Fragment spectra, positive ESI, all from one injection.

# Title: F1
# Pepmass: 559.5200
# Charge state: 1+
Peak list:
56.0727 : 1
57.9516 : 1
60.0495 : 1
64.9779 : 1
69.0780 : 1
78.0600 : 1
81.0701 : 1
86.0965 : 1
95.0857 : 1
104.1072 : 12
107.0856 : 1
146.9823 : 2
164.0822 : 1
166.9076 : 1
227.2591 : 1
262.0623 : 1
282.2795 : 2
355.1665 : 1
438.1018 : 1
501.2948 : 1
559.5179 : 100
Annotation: Tentatively N-[2-(hexadecanoylamino)ethyl]hexadecanamide, CCCCCCCCCCCCCCCC(=O)NCCNC(=O)CCCCCCCCCCCCCCC or a related isomer (C34H68N2O2, [M+Na]+). Class: Fatty Acyls. Another ion of the same compound would help confirm this. (p = 0.60). Eluted at 374 s.
Annotated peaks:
  81.0701 C6H9+
  86.0965 C5H12N+
  95.0857 C7H11+
  104.1072 C5H14NO+
  107.0856 C8H11+
  282.2795 C18H36NO+
  559.5179 C34H68N2NaO2+ (precursor)

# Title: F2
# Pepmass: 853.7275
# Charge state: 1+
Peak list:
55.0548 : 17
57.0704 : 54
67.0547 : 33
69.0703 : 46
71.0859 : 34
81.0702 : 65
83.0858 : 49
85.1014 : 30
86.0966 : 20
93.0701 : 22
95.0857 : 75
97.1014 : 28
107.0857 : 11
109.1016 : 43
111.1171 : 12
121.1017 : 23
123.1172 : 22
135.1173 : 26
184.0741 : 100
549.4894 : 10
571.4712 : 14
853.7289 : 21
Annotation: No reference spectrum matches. No confident formula. Low-mass fragments fit 135.1173 C10H15+, 123.1172 C9H15+, 121.1017 C9H13+, 111.1171 C8H15+, 109.1016 C8H13+, 107.0857 C8H11+, 97.1014 C7H13+, 95.0857 C7H11+, 93.0701 C7H9+, 86.0966 C5H12N+, 85.1014 C6H13+, 83.0858 C6H11+, 81.0702 C6H9+, 71.0859 C5H11+, 69.0703 C5H9+, 67.0547 C5H7+, 57.0704 C4H9+, 55.0548 C4H7+. Eluted at 375 s.

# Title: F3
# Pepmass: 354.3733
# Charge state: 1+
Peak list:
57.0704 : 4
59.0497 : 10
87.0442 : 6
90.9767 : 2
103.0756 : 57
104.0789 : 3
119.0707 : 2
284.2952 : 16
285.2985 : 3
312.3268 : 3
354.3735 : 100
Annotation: The ion is C23H48NO+. Eluted at 375 s.

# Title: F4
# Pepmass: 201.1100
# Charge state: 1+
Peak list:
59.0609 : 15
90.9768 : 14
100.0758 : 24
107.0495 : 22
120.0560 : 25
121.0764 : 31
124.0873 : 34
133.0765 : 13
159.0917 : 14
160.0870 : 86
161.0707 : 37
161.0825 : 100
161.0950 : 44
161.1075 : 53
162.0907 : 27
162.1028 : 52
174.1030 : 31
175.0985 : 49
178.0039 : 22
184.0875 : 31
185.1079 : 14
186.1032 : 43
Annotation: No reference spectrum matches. No confident formula. Low-mass fragments fit 162.1028 C9H12N3+, 133.0765 C8H9N2+, 124.0873 C6H10N3+, 121.0764 C7H9N2+, 120.0560 C6H6N3+, 59.0609 C2H7N2+. Eluted at 378 s.

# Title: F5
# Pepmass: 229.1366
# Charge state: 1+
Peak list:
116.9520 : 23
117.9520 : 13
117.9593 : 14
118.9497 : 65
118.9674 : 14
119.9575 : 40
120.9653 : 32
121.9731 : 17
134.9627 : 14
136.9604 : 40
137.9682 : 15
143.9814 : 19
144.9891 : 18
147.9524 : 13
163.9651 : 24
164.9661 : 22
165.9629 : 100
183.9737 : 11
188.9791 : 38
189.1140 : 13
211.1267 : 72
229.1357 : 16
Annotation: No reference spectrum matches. No confident formula. Precursor loses H2O to 211.1267. Eluted at 379 s.

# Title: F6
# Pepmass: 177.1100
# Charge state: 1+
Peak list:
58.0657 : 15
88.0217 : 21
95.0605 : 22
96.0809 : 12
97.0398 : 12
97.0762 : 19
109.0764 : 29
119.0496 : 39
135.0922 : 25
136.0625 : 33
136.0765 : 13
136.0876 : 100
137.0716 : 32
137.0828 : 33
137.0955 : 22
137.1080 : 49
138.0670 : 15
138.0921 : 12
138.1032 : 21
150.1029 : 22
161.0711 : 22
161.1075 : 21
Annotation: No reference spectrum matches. No confident formula. Low-mass fragments fit 138.1032 C7H12N3+, 109.0764 C6H9N2+, 97.0762 C5H9N2+, 96.0809 C6H10N+, 95.0605 C5H7N2+, 58.0657 C3H8N+. Eluted at 381 s.

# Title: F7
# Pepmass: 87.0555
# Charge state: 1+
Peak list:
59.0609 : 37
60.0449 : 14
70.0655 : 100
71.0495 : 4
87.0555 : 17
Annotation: C3H7N2O+; most likely C3H6N2O as [M+H]+. No structure assigned. Eluted at 385 s.

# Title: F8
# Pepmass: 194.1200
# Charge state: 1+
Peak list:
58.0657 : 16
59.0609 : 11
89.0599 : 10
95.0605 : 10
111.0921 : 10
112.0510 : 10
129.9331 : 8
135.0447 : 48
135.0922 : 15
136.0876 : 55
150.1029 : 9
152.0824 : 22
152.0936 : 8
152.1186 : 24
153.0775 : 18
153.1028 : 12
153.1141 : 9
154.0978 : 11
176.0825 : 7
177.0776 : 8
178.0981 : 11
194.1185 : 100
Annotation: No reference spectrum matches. No confident formula. Low-mass fragments fit 89.0599 C4H9O2+, 58.0657 C3H8N+. Possible markers: 89.0599 (polyethylene glycol unit). Eluted at 388 s.

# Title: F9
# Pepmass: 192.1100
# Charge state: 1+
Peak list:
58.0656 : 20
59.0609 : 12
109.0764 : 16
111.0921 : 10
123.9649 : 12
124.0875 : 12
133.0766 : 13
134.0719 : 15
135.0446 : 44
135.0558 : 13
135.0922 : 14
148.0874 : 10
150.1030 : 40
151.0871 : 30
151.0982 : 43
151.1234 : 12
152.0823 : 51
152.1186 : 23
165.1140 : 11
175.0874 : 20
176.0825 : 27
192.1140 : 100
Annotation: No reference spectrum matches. No confident formula. Low-mass fragments fit 152.1186 C8H14N3+, 124.0875 C6H10N3+, 111.0921 C6H11N2+, 109.0764 C6H9N2+, 59.0609 C2H7N2+, 58.0656 C3H8N+. Eluted at 390 s.

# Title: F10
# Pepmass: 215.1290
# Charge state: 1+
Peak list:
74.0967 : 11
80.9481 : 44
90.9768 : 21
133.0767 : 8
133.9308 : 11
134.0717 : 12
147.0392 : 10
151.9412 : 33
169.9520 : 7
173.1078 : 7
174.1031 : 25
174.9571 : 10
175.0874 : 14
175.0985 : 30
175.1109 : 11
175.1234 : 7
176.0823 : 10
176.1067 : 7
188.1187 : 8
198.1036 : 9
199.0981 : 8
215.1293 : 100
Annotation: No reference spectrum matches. No confident formula. Precursor loses NH3 to 198.1036, HCN to 188.1187. Low-mass fragments fit 174.1031 C10H12N3+, 173.1078 C11H13N2+, 134.0717 C7H8N3+, 133.0767 C8H9N2+, 74.0967 C4H12N+. Eluted at 396 s.

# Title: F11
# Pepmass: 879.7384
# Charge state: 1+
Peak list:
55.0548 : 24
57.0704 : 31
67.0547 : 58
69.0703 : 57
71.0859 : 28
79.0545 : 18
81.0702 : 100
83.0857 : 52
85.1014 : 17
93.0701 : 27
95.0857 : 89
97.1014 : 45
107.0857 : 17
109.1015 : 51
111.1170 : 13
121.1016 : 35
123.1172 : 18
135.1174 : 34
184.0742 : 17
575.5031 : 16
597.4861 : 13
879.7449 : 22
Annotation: C55H100NaO6+; most likely C55H100O6 as [M+Na]+. No structure assigned. Class: Glycerolipids. (p = 0.89). Eluted at 400 s.
Annotated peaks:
  55.0548 C4H7+
  57.0704 C4H9+
  67.0547 C5H7+
  69.0703 C5H9+
  71.0859 C5H11+
  79.0545 C6H7+
  81.0702 C6H9+
  83.0857 C6H11+
  85.1014 C6H13+
  93.0701 C7H9+
  95.0857 C7H11+
  97.1014 C7H13+
  107.0857 C8H11+
  109.1015 C8H13+
  111.1170 C8H15+
  121.1016 C9H13+
  123.1172 C9H15+
  135.1174 C10H15+
  184.0742 C9H12O4+•
  597.4861 C37H66NaO4+
  879.7449 C55H100NaO6+ (precursor)

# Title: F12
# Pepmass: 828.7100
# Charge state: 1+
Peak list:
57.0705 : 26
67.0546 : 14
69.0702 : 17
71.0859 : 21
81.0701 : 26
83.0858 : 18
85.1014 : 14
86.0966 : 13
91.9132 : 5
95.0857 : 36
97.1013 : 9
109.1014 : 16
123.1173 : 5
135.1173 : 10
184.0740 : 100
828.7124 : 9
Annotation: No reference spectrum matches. No confident formula. Low-mass fragments fit 135.1173 C10H15+, 109.1014 C8H13+, 97.1013 C7H13+, 95.0857 C7H11+, 86.0966 C5H12N+, 85.1014 C6H13+, 83.0858 C6H11+, 81.0701 C6H9+, 71.0859 C5H11+, 69.0702 C5H9+, 67.0546 C5H7+, 57.0705 C4H9+. Eluted at 403 s.

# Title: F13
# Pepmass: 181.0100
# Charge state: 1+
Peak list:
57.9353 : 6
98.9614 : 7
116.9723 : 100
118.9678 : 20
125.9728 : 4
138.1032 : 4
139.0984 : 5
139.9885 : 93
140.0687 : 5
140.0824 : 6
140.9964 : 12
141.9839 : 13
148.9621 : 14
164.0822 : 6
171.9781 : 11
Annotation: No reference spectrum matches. No confident formula. Eluted at 405 s.

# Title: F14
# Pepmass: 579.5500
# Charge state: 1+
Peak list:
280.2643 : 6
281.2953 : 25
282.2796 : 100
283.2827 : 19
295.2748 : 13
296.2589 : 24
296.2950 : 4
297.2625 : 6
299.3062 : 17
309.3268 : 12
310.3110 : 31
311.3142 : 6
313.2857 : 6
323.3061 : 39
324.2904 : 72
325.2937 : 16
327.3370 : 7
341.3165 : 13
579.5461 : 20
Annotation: C36H71N2O3+; most likely C36H70N2O3 as [M+H]+. No structure assigned. (p = 0.84). Eluted at 408 s.
Structure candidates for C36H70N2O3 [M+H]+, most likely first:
  CCCCCCCCCCCCCCCC(=O)NCCN(C(C)=O)C(=O)CCCCCCCCCCCCCCC (in silico): 13%
  CCCCCCCCCCCCCCCC(=O)N(CCNC(C)=O)C(=O)CCCCCCCCCCCCCCC (in silico): 3%
  other: 84%
Annotated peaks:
  280.2643 C18H34NO+
  281.2953 C18H37N2+
  282.2796 C18H36NO+
  295.2748 C18H35N2O+
  296.2589 C18H34NO2+
  296.2950 C19H38NO+
  299.3062 C18H39N2O+
  309.3268 C20H41N2+
  310.3110 C20H40NO+
  313.2857 C18H37N2O2+
  323.3061 C20H39N2O+
  324.2904 C20H38NO2+
  327.3370 C20H43N2O+
  341.3165 C20H41N2O2+
  579.5461 C36H71N2O3+ (precursor)

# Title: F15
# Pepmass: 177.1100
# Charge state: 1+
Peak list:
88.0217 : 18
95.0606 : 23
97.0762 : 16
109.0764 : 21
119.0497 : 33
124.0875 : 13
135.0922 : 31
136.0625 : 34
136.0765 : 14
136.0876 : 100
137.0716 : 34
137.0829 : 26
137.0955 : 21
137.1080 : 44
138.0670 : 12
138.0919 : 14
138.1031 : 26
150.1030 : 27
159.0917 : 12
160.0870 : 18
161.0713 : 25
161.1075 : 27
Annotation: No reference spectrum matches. No confident formula. Low-mass fragments fit 138.1031 C7H12N3+, 124.0875 C6H10N3+, 109.0764 C6H9N2+, 97.0762 C5H9N2+, 95.0606 C5H7N2+. Eluted at 409 s.

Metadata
Organism: Mus musculus
Mass spectrometer: Q Exactive
Preparation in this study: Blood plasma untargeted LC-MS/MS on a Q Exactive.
Time: 10 weeks
Material: blood plasma
Study: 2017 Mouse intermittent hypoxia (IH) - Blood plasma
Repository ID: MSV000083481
